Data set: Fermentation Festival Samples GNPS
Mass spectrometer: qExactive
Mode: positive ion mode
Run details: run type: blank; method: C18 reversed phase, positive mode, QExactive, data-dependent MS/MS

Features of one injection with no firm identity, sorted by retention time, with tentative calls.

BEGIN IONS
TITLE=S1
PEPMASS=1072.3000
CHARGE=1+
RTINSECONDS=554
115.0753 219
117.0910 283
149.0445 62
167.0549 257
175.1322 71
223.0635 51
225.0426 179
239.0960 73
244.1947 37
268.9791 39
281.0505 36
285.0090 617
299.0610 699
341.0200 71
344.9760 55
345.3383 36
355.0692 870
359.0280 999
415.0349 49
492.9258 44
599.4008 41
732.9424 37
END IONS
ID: Reads as siloxane background ion. Estimated probability 0.95.

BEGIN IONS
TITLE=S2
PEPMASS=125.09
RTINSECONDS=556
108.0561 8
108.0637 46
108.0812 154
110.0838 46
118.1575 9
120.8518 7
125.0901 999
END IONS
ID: Formula: undetermined. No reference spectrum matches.

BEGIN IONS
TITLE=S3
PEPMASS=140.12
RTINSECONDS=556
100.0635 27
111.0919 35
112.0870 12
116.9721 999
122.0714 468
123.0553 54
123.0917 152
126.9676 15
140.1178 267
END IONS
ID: By mass alone: 123.0917 C7H11N2+. Formula: undetermined. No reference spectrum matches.

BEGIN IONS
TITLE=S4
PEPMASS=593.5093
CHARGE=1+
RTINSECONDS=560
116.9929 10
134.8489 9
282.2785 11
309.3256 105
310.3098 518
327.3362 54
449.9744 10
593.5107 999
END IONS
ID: Formula: undetermined. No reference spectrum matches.

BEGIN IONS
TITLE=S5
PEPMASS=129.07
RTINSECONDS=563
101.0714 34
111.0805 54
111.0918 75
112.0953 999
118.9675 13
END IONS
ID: Formula: undetermined. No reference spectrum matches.

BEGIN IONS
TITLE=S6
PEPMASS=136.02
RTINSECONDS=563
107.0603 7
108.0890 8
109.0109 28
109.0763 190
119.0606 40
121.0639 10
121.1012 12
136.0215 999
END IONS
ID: Formula: undetermined. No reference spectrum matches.

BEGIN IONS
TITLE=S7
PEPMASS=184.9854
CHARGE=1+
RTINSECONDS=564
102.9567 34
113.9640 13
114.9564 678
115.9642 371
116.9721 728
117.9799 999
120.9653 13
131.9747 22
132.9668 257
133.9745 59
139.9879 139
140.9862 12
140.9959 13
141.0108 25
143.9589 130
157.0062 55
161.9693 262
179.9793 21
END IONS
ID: Reads as inorganic or metal-containing ion. Estimated probability 0.80.

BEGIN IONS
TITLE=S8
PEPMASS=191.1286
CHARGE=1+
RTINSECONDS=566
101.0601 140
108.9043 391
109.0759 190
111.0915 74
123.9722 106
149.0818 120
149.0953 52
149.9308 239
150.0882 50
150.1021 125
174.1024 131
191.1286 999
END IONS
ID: By mass alone: 174.1024 C10H12N3+, 150.1021 C8H12N3+, 111.0915 C6H11N2+, 109.0759 C6H9N2+, 101.0601 C5H9O2+. Formula: undetermined. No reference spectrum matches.

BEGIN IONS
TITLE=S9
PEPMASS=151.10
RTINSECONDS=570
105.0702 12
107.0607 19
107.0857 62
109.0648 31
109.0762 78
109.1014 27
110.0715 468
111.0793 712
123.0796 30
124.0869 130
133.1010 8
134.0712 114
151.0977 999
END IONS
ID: By mass alone: 107.0857 C8H11+. Formula: undetermined. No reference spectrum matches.

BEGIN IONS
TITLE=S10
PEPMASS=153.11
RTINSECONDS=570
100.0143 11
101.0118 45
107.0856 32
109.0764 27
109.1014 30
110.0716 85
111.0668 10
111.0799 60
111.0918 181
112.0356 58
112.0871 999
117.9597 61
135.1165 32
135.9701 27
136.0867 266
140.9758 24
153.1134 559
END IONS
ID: Formula: undetermined. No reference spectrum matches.

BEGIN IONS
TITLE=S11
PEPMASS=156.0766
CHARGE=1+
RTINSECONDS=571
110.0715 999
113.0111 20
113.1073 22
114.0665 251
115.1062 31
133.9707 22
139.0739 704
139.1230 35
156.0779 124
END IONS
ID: Formula: undetermined. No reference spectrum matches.

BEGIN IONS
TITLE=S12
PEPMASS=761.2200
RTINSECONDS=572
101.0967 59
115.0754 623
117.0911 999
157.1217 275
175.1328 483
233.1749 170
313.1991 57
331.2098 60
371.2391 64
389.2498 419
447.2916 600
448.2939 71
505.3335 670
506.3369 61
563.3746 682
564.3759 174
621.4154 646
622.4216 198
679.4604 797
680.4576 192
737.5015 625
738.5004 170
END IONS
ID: By mass alone: 117.0911 C6H13O2+, 115.0754 C6H11O2+, 101.0967 C6H13O+. Formula: undetermined. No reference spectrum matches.

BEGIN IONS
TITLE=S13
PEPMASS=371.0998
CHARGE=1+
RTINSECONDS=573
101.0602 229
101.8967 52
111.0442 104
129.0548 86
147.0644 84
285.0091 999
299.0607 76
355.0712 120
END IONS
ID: By mass alone: 129.0548 C6H9O3+, 111.0442 C6H7O2+, 101.0602 C5H9O2+. Formula: undetermined. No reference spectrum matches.

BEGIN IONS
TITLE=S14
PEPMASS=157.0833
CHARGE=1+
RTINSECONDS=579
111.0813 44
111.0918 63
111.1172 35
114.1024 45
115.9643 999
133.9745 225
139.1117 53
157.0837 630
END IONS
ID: By mass alone: 111.0918 C6H11N2+. Formula: undetermined. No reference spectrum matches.

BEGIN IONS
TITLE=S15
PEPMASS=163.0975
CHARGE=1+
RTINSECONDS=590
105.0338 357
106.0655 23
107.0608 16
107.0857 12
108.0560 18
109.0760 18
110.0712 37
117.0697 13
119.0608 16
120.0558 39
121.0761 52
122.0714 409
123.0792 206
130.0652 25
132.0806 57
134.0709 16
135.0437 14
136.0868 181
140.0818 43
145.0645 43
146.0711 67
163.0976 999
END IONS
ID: By mass alone: 146.0711 C8H8N3+, 136.0868 C7H10N3+, 132.0806 C9H10N+, 121.0761 C7H9N2+, 110.0712 C5H8N3+, 106.0655 C7H8N+. Formula: undetermined. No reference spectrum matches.
